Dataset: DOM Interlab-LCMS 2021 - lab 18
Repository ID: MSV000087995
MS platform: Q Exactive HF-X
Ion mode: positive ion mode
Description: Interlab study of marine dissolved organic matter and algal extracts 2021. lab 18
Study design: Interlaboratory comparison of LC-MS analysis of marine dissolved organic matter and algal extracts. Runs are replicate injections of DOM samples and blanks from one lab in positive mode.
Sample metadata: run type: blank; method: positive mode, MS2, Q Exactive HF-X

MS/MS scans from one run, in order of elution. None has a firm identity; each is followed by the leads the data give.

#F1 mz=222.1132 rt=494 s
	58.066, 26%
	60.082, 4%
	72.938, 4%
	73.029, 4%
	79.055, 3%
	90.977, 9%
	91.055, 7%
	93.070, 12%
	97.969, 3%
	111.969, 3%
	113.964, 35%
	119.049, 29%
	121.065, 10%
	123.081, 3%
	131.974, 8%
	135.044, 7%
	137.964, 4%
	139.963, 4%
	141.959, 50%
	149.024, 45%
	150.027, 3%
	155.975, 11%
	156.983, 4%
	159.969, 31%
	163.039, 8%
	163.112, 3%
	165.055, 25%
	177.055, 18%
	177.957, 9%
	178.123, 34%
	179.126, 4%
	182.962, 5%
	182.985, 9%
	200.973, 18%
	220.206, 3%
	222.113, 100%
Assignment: The ion is C12H16NO3+.
Chance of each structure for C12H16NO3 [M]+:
10% C[N+](C)(C)CC(=O)c1ccc(C(=O)O)cc1 (in silico)
3% [2-(1,3-benzodioxol-5-yl)-2-oxoethyl]-trimethylazanium, C[N+](C)(C)CC(=O)c1ccc2c(c1)OCO2
87% not listed
Peaks:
58.066 C3H8N+
60.082 C3H10N+
73.029 C3H5O2+
79.055 C6H7+
91.055 C7H7+
93.070 C7H9+
119.049 C8H7O+
121.065 C8H9O+
123.081 C8H11O+
135.044 C8H7O2+
149.024 C8H5O3+
163.039 C9H7O3+
163.112 C11H15O+
165.055 C9H9O3+
177.055 C10H9O3+
178.123 C11H16NO+
222.113 C12H16NO3+ precursor

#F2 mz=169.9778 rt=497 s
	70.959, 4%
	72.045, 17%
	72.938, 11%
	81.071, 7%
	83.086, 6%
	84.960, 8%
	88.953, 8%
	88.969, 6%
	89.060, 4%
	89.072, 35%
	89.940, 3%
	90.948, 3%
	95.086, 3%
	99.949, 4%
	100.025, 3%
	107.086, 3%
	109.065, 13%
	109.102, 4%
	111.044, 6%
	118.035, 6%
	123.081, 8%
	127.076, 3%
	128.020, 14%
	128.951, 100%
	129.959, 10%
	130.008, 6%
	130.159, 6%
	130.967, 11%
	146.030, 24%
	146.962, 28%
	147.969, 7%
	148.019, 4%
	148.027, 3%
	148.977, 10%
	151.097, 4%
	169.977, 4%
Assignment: Probably not a sample metabolite as such: iron adduct ion, FeC4H6N2O2+.

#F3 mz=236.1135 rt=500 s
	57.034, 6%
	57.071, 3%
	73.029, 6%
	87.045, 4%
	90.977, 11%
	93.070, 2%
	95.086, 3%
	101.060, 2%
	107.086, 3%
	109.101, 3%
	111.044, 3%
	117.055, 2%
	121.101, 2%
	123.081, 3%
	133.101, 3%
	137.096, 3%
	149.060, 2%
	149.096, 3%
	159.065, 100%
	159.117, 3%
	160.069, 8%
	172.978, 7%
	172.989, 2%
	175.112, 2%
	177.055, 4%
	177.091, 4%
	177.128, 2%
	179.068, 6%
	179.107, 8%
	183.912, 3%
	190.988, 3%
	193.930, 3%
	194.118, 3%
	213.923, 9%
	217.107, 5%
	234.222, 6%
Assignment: Tentatively triacetin, CC(=O)OCC(COC(C)=O)OC(C)=O or a related isomer (C9H14O6, [M+NH4]+).
Chance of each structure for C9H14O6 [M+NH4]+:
45% triacetin, CC(=O)OCC(COC(C)=O)OC(C)=O
55% not listed
Peaks:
57.034 C3H5O+
73.029 C3H5O2+
159.065 C7H11O4+

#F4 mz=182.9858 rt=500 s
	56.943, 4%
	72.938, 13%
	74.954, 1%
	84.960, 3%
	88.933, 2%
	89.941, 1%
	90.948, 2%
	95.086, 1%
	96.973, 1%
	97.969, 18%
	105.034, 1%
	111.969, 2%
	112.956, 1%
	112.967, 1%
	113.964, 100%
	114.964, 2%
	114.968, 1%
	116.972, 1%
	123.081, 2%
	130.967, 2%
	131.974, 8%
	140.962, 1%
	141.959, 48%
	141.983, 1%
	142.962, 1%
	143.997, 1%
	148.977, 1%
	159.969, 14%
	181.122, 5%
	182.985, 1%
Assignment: Reads as inorganic or metal-containing ion.

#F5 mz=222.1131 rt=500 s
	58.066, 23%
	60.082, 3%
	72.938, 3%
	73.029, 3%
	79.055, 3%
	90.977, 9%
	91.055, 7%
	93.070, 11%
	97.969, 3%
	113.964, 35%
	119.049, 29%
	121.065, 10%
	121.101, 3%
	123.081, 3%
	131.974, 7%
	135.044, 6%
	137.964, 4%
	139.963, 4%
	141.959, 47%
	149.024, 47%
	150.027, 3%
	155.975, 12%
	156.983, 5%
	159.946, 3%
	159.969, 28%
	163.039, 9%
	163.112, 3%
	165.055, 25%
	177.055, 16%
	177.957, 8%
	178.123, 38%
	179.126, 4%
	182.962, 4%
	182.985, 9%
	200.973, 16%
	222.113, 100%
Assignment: The ion is C12H16NO3+.
Chance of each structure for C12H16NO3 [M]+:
10% C[N+](C)(C)CC(=O)c1ccc(C(=O)O)cc1 (in silico)
3% [2-(1,3-benzodioxol-5-yl)-2-oxoethyl]-trimethylazanium, C[N+](C)(C)CC(=O)c1ccc2c(c1)OCO2
87% not listed
Peaks:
58.066 C3H8N+
60.082 C3H10N+
73.029 C3H5O2+
79.055 C6H7+
91.055 C7H7+
93.070 C7H9+
119.049 C8H7O+
121.065 C8H9O+
121.101 C9H13+
123.081 C8H11O+
135.044 C8H7O2+
149.024 C8H5O3+
163.039 C9H7O3+
163.112 C11H15O+
165.055 C9H9O3+
177.055 C10H9O3+
178.123 C11H16NO+
222.113 C12H16NO3+ precursor

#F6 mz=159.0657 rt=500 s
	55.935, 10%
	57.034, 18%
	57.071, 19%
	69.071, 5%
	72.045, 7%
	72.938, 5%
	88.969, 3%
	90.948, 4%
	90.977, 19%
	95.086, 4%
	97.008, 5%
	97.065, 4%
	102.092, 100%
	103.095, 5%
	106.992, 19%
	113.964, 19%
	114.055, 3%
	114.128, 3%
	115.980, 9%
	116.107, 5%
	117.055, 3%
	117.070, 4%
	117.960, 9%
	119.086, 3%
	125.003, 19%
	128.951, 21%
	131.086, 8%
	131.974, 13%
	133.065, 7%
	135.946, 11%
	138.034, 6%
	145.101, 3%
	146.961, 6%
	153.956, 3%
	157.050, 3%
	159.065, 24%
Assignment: The ion is C7H11O4+. Possibly formed in the source.

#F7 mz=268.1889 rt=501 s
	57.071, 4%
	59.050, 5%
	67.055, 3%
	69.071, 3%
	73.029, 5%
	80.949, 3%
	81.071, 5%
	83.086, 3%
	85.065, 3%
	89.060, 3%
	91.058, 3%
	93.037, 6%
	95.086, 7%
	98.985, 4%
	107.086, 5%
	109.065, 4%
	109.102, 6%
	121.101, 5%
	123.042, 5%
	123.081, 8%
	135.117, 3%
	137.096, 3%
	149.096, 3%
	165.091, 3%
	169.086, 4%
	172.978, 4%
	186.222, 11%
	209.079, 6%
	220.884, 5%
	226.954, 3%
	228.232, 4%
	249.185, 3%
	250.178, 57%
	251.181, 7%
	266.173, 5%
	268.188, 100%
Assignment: Neutral losses: H2O to 250.178. Fragments with one fitting formula: 135.117 C10H15+, 89.060 C4H9O2+, 85.065 C5H9O+, 83.086 C6H11+, 73.029 C3H5O2+, 69.071 C5H9+, 67.055 C5H7+, 59.050 C3H7O+, 57.071 C4H9+. Candidate ion formulas, none certain: C13H27NNaO3+, score 0.25. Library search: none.

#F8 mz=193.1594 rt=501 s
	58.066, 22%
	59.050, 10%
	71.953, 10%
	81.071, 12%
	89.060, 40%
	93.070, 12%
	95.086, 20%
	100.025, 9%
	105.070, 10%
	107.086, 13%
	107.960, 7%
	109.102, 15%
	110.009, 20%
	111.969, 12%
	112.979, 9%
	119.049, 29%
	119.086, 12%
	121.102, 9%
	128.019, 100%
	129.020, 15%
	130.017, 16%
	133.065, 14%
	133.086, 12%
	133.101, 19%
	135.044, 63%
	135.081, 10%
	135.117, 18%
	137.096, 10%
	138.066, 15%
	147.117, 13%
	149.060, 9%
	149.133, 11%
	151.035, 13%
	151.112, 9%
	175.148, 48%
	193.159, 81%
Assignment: The ion is C13H21O+. A better scan would help confirm this.

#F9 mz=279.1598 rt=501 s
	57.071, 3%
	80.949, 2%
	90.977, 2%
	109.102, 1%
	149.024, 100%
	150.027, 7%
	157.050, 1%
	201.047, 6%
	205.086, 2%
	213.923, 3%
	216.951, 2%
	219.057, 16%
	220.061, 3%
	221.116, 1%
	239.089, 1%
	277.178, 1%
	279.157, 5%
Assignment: Likely formula C16H22O4 ([M+H]+, ion C16H23O4+). A better scan would help confirm this.
Peaks:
149.024 C8H5O3+
279.157 C16H23O4+ precursor

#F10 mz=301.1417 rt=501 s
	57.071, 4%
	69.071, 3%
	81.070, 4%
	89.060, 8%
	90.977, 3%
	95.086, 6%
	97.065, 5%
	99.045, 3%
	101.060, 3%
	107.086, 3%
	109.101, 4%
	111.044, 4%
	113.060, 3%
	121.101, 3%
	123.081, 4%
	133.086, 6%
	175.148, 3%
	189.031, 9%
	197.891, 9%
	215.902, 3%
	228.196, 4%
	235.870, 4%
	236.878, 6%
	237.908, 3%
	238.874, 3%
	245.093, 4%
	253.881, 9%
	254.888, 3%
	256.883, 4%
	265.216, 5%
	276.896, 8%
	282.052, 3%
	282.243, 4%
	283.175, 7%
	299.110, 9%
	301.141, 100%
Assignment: The ion is C16H22NaO4+. Another ion of the same compound would help confirm this.

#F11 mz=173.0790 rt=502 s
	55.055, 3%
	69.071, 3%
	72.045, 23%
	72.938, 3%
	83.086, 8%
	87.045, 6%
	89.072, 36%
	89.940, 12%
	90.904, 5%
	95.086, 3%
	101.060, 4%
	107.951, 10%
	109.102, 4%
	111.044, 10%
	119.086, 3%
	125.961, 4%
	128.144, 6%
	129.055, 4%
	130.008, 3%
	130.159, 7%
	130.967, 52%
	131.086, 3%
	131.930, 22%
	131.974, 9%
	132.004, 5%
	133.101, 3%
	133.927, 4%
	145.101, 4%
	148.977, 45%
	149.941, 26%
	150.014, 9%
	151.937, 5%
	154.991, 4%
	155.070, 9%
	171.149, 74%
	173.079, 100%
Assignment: Tentative composition C6H14NaO4+. The call may need more than this one scan. Some main peaks are unassigned, so the spectrum may be mixed.

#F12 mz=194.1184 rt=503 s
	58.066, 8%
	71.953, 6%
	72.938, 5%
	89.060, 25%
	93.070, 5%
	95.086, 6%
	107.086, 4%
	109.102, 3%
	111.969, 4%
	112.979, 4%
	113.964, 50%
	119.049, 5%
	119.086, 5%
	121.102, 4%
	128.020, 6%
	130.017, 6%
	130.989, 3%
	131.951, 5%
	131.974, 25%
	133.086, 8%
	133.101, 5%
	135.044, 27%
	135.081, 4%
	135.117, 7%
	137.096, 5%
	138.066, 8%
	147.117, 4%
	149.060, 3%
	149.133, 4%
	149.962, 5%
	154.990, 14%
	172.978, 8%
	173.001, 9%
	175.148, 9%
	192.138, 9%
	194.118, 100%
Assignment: Likely formula C11H15NO2 ([M+H]+, ion C11H16NO2+).

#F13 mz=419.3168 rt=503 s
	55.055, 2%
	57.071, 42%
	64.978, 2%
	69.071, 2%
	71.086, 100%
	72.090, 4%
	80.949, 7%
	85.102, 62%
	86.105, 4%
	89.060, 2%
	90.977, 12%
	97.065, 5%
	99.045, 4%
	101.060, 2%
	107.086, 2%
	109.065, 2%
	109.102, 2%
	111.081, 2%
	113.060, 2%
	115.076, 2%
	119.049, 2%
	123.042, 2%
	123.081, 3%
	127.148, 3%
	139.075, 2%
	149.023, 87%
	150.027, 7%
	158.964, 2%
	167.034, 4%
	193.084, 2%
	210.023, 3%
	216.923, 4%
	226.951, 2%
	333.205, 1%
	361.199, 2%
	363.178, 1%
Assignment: Likely formula C26H42O4 ([M+H]+, ion C26H43O4+).
Chance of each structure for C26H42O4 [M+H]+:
30% Diisononyl phthalate, CC(C)CCCCCCOC(=O)c1ccccc1C(=O)OCCCCCCC(C)C
5% Bis(3,5,5-trimethylhexyl) phthalate, CC(CCOC(=O)c1ccccc1C(=O)OCCC(C)CC(C)(C)C)CC(C)(C)C
3% bis(2,4-dimethylheptyl) benzene-1,2-dicarboxylate, CCCC(C)CC(C)COC(=O)c1ccccc1C(=O)OCC(C)CC(C)CCC
62% not listed
Peaks:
57.071 C4H9+
71.086 C5H11+
85.102 C6H13+
97.065 C6H9O+
149.023 C8H5O3+
167.034 C8H7O4+

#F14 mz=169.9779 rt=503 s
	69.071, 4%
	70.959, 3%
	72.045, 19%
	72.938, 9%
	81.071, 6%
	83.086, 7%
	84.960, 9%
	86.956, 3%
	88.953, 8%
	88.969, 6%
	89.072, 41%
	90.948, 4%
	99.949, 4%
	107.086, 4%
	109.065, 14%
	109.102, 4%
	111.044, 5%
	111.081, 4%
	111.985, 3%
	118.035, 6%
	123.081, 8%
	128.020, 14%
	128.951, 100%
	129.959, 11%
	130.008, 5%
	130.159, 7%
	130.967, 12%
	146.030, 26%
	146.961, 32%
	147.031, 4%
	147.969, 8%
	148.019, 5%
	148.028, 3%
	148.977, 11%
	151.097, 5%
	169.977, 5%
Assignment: Probably not a sample metabolite as such: iron adduct ion, FeC4H6N2O2+.

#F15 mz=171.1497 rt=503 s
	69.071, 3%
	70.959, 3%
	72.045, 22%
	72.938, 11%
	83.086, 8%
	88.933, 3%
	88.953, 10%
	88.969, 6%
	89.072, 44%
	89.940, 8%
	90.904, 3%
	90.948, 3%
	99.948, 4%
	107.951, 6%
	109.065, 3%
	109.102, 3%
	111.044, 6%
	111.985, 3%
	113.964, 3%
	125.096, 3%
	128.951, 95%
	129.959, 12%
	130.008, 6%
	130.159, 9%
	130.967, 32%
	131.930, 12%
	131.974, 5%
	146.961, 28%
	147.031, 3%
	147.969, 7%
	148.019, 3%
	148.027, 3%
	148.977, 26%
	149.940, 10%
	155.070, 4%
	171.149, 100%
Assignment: Tentative composition C9H19N2O+. The call may need more than this one scan. Some main peaks are unassigned, so the spectrum may be mixed.

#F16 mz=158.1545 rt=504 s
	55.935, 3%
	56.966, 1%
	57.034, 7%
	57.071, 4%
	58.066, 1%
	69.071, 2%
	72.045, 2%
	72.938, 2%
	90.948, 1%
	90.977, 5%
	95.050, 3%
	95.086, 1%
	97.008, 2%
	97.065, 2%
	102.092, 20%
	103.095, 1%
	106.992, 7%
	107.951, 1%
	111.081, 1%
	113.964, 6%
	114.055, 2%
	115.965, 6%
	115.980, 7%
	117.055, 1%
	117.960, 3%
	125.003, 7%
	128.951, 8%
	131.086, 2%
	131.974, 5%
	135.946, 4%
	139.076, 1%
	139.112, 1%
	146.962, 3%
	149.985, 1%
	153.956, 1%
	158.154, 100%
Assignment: The ion is C9H20NO+.
